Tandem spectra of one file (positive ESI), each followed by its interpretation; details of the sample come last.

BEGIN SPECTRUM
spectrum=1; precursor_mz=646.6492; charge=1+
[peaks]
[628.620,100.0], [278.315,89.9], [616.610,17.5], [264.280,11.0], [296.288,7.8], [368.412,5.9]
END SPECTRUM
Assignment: Ion formula C43H84NO2+; adduct and structure open. This scan alone may not settle the call. Retention time: 25.5 min.

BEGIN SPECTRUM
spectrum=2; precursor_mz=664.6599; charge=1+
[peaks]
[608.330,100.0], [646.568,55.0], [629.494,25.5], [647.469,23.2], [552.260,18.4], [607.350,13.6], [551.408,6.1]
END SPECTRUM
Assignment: Best ion formula, uncertain: C43H86NO3+. This scan alone may not settle the call. Much of the strong signal is not assigned to this ion. Retention time: 25.5 min.

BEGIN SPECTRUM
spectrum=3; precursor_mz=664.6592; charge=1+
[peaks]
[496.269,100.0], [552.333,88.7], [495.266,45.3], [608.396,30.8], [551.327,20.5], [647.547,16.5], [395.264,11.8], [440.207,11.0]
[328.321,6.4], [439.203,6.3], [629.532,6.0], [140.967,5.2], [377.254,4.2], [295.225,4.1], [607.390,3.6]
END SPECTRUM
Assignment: Best ion formula, uncertain: C43H86NO3+. Much of the strong signal is not assigned to this ion. Retention time: 25.7 min.

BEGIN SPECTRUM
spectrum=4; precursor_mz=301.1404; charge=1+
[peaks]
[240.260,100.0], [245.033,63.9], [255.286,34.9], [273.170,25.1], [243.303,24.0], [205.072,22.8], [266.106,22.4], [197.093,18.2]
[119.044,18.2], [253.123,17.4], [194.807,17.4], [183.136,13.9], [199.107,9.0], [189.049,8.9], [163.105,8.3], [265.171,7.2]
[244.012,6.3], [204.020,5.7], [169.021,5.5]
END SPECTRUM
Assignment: Best ion formula, uncertain: C16H22NaO4+. This scan alone may not settle the call. Retention time: 25.5 min.

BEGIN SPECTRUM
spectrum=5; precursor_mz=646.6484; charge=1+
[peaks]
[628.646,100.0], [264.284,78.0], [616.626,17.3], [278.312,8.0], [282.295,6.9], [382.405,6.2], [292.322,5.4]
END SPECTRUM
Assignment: Ion formula C43H84NO2+; adduct and structure open. This scan alone may not settle the call. Retention time: 25.7 min.

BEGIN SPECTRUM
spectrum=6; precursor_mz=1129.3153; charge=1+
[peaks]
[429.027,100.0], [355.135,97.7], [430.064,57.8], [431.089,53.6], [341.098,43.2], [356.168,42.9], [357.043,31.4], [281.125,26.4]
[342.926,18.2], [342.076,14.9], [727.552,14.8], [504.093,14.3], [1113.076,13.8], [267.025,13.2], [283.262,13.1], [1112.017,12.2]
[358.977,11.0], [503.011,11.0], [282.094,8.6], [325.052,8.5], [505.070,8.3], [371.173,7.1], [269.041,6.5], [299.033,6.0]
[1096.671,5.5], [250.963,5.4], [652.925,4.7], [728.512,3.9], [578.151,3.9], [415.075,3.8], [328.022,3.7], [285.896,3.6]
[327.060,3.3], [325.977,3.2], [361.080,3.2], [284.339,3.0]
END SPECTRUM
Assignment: Reads as siloxane background ion. This scan alone may not settle the call. Confidence 0.93. Retention time: 25.5 min.

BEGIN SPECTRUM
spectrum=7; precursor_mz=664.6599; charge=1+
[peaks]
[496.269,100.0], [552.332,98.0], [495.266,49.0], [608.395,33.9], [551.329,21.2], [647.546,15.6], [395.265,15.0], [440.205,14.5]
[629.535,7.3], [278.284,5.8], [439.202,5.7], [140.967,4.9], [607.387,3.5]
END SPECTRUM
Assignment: Best ion formula, uncertain: C43H86NO3+. Much of the strong signal is not assigned to this ion. Retention time: 25.5 min.

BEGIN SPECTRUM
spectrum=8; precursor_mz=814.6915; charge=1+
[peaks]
[797.692,100.0] = C51H91NO5+•, [519.452,37.9], [597.488,36.1] = C39H65O4+, [517.451,34.7] = C33H59NO3+•, [599.520,18.1], [779.676,11.3] = C51H89NO4+•, [796.977,8.7], [571.455,5.4]
[543.429,5.1], [515.434,4.2]
END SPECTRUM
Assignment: Best ion formula, uncertain: C51H92NO6+. Confidence 0.61. Retention time: 25.6 min.

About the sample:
Source: Homo sapiens
Mass spectrometer: LTQ Velos ETD
Material: blood plasma
Clinical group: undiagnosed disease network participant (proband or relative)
Method: LC-MS/MS lipidomics, positive mode
Data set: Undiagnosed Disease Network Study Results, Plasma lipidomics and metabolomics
